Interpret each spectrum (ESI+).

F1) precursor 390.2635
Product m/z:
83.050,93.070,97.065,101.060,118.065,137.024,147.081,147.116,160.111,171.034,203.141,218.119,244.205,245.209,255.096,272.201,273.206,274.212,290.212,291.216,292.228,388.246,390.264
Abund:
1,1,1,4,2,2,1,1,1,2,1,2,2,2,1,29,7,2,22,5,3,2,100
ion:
C5H7O+,C7H9+,C6H9O+,C5H9O2+,C8H8N+,C7H5O3+,C10H11O+,C11H15+,C11H14N+,-,-,C13H16NO2+,C17H26N+,-,-,C18H26NO+,-,-,C18H28NO2+,-,C18H30NO2+,-,C23H36NO4+ precursor
What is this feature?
Likely formula C23H35NO4 ([M+H]+, ion C23H36NO4+). (p = 0.78). Retention 4.4 min.

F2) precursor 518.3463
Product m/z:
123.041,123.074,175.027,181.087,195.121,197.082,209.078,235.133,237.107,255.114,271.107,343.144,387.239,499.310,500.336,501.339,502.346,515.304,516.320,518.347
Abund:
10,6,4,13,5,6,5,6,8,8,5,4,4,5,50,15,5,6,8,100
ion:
-,-,-,C10H13O3+,-,C10H13O4+,-,C14H19O3+,-,-,-,-,-,-,C30H46NO5+,-,-,-,-,C30H48NO6+ precursor
Identity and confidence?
Ion formula probably C30H48NO6+. A better scan would help confirm this. (p = 0.88). Retention 5.0 min.

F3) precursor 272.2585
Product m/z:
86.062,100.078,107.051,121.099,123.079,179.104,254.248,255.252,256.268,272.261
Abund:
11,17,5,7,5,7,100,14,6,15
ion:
-,-,-,-,-,-,C16H32NO+,-,-,C16H34NO2+ precursor
Which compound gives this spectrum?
Ion formula probably C16H34NO2+. This ion alone may not settle the call. (p = 0.82). Retention 5.2 min.

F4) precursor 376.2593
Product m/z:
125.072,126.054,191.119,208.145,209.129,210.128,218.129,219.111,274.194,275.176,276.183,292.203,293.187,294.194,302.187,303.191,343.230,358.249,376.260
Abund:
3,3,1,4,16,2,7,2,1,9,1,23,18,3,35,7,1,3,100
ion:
C6H9N2O+,C6H8NO2+,-,C11H18N3O+,C11H17N2O2+,-,C12H16N3O+,-,-,C16H23N2O2+ (piece *c1cc(NC(=O)C(C)(C)C)cc(NC(=O)C(C)(C)C)c1),-,C16H26N3O2+ (piece *Nc1cc(NC(=O)C(C)(C)C)cc(NC(=O)C(C)(C)C)c1),C16H25N2O3+,-,C17H24N3O2+,-,-,C21H32N3O2+,C21H34N3O3+ precursor
Best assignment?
[M+H]+ of C21H33N3O3, probably CC(C)(C)C(=O)Nc1cc(NC(=O)C(C)(C)C)cc(NC(=O)C(C)(C)C)c1. Likely class: Benzene and substituted derivatives. (p = 0.70). Retention 5.4 min.
Possible structures for C21H33N3O3 [M+H]+ (probability): CC(C)(C)C(=O)Nc1cc(NC(=O)C(C)(C)C)cc(NC(=O)C(C)(C)C)c1, p=0.70; not listed, p=0.30

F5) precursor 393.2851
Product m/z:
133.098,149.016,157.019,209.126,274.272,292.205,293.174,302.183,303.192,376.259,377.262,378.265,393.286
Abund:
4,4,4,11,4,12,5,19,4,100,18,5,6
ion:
-,-,-,-,-,-,-,-,-,C21H34N3O3+,-,-,C21H37N4O3+ precursor
Identity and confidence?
Tentatively CC(C)(C)C(=O)Nc1cc(NC(=O)C(C)(C)C)cc(NC(=O)C(C)(C)C)c1 (C21H33N3O3, [M+NH4]+). Likely class: Benzene and substituted derivatives. (p = 0.65). Retention 5.4 min.
Possible structures for C21H33N3O3 [M+NH4]+ (probability): CC(C)(C)C(=O)Nc1cc(NC(=O)C(C)(C)C)cc(NC(=O)C(C)(C)C)c1, p=0.65; N-[3,5-bis(2-methylbutanoylamino)phenyl]-2-methylbutanamide, CCC(C)C(=O)Nc1cc(NC(=O)C(C)CC)cc(NC(=O)C(C)CC)c1, p=0.05; not listed, p=0.30

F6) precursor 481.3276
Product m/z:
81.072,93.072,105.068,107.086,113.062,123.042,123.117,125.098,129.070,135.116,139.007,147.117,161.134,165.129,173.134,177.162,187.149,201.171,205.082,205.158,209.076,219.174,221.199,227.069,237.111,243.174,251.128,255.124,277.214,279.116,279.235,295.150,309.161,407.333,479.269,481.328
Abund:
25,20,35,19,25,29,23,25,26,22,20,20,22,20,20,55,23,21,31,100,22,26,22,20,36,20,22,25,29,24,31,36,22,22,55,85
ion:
-,-,-,C8H11+,-,-,C9H15+,-,C10H9+,C10H15+,-,C11H15+,C12H17+,-,C13H17+,-,C14H19+,-,C10H14NaO3+,C14H21O+,-,-,-,-,-,-,C14H19O4+,-,C16H30NaO2+,-,-,-,-,C29H43O+,-,C29H46NaO4+ precursor
Best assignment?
Likely formula C29H46O4 ([M+Na]+, ion C29H46NaO4+). This ion alone may not settle the call. (p = 0.86). Retention 5.6 min.

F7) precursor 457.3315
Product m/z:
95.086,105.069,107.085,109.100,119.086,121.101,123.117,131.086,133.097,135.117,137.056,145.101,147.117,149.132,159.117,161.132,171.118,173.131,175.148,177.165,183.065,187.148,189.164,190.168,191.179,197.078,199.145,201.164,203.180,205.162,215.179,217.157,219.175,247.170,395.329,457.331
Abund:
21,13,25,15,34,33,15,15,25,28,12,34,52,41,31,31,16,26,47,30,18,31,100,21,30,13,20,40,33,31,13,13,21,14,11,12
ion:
C7H11+,C8H9+,C8H11+,-,C9H11+,C9H13+,C9H15+,C10H11+,-,C10H15+,-,C11H13+,C11H15+,C11H17+,C12H15+,C12H17+,C13H15+,-,C13H19+,C13H21+,C9H11O4+,C14H19+,C14H21+,-,C14H23+,-,-,C15H21+,C15H23+,-,C16H23+,-,C15H23O+,C16H23O2+,C28H43O+,C29H45O4+ precursor
Which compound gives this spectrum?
Likely formula C29H44O4 ([M+H]+, ion C29H45O4+). (p = 0.71). Retention 5.7 min.
Possible structures for C29H44O4 [M+H]+ (probability): 30-Norhederagenin, C=C1CCC2(C(=O)O)CCC3(C)C(=CCC4C5(C)CCC(O)C(C)(CO)C5CCC43C)C2C1, p=0.10; not listed, p=0.90

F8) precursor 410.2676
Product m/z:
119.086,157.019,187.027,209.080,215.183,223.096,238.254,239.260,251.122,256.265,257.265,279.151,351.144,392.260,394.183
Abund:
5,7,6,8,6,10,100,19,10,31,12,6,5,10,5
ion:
C9H11+,-,-,-,-,-,C16H32N+,-,-,C16H34NO+,-,-,-,-,-
What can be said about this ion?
Likely formula C19H40NO6P ([M+H]+, ion C19H41NO6P+). (p = 0.77). Retention 5.8 min.

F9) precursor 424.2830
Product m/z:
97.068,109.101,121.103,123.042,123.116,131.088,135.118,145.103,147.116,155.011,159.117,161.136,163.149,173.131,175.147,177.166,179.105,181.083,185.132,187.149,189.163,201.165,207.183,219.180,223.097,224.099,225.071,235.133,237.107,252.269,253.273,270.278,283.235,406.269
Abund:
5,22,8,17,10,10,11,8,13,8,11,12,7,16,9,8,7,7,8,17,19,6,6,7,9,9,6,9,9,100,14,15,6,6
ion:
-,C8H13+,-,-,-,-,C10H15+,-,C11H15+,C3H8O5P+,C12H15+,-,C12H19+,-,C13H19+,-,-,-,C14H17+,C14H19+,C14H21+,C15H21+,-,-,-,-,-,-,-,C17H34N+,-,C17H36NO+,-,-
What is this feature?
Ion formula probably C20H43NO6P+. A better scan would help confirm this. (p = 0.75). Retention 6.1 min.

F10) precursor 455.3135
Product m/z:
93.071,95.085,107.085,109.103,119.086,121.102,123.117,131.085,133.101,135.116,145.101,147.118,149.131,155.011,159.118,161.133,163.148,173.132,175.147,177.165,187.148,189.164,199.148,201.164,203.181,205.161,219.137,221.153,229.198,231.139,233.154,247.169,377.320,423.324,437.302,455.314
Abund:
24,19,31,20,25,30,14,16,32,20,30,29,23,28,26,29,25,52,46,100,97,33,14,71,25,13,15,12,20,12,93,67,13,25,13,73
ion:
C7H9+,C7H11+,C8H11+,-,C9H11+,C9H13+,C9H15+,C10H11+,C10H13+,C10H15+,C11H13+,C11H15+,-,-,C12H15+,C12H17+,C12H19+,C13H17+,C13H19+,C13H21+,C14H19+,C14H21+,C15H19+,C15H21+,C15H23+,-,-,C14H21O2+,-,C15H19O2+,C15H21O2+,-,-,-,C27H42NaO3+,C27H44NaO4+ precursor
What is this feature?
Ion formula probably C27H44NaO4+. A better scan would help confirm this. (p = 0.62). Retention 6.4 min.
Possible structures for C27H44O4 [M+Na]+ (probability): Calcitetrol, C=C1C(=CC=C2CCCC3(C)C2CCC3C(C)CCC(O)C(C)(C)O)CC(O)CC1O, p=0.12; not listed, p=0.88

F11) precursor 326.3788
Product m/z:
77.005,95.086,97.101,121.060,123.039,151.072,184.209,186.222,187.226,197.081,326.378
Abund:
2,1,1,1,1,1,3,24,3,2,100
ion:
-,-,C7H13+,-,-,-,-,C12H28N+,-,-,C22H48N+ precursor
Identity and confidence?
Tentatively Didecyl-dimethylammonium, CCCCCCCCCC[N+](C)(C)CCCCCCCCCC or a related isomer (C22H48N, [M]+). Likely class: Organonitrogen compounds. A better scan would help confirm this. (p = 0.53). Retention 7.2 min.
Possible structures for C22H48N [M]+ (probability): Didecyl-dimethylammonium, CCCCCCCCCC[N+](C)(C)CCCCCCCCCC, p=0.27; not listed, p=0.73

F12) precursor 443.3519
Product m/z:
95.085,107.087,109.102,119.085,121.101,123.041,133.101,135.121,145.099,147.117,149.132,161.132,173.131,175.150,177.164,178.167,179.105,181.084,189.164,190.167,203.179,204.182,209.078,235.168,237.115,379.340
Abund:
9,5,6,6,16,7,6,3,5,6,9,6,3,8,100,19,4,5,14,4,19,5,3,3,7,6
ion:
C7H11+,-,C8H13+,C9H11+,C9H13+,-,C10H13+,-,-,C11H15+,C11H17+,C12H17+,-,C13H19+,C13H21+,-,-,-,C14H21+,-,C15H23+,-,-,-,-,-
Best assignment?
Likely formula C29H46O3 ([M+H]+, ion C29H47O3+). Likely class: Prenol lipids. (p = 0.85). Retention 7.2 min.

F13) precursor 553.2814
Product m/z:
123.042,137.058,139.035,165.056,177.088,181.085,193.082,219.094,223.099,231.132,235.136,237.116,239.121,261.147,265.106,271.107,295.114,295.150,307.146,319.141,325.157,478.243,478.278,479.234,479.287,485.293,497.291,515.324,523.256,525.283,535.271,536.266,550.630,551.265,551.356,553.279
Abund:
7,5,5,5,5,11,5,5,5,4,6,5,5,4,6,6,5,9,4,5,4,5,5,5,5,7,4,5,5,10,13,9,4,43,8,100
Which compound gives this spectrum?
Ion formula probably C30H42NaO8+. A better scan would help confirm this. Retention 7.5 min.

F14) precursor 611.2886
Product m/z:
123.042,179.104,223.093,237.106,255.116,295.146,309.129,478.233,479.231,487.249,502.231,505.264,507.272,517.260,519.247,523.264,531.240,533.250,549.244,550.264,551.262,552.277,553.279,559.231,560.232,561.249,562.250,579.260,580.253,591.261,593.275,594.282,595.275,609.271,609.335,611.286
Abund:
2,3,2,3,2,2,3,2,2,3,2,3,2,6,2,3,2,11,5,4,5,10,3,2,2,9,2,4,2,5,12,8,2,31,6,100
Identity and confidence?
Likely formula C35H38N4O6 ([M+H]+, ion C35H39N4O6+). Retention 7.6 min.

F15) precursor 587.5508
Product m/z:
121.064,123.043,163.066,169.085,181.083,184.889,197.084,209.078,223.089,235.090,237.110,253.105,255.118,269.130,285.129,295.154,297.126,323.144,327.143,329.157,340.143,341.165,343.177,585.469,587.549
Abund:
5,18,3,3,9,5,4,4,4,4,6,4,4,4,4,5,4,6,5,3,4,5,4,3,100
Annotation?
Ion formula probably C36H72N2NaO2+. This ion alone may not settle the call. Retention 8.6 min.

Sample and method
Sample origin: Ceratotherium simum simum
MS platform: maXis
Study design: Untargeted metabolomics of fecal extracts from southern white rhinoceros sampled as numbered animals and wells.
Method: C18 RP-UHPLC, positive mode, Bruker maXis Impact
Material: feces
Extract: methanol
Title: SD Zoo - TheWilds - Maxis
Repository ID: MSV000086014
